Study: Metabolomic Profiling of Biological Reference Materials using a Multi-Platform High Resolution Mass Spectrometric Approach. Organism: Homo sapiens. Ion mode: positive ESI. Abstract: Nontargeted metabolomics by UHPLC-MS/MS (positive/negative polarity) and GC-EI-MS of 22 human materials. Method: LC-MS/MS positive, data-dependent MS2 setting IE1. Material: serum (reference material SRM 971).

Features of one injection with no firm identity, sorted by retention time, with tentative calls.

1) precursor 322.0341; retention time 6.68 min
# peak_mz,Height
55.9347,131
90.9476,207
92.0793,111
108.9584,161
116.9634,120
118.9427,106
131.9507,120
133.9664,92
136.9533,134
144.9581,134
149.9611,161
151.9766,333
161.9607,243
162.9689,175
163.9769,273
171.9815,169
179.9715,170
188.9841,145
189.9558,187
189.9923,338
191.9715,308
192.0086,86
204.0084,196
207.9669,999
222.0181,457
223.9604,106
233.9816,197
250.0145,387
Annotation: Likely inorganic or metal-containing ion.

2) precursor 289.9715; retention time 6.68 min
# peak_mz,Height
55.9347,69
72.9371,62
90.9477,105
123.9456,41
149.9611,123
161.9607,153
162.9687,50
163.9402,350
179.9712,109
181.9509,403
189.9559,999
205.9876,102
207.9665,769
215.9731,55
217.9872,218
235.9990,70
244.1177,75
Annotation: Likely inorganic or metal-containing ion.

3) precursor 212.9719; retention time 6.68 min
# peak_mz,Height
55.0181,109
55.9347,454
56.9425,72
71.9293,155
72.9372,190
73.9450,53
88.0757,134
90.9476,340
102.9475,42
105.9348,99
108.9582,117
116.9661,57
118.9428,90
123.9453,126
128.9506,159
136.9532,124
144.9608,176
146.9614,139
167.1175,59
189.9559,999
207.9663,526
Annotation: Likely inorganic or metal-containing ion.
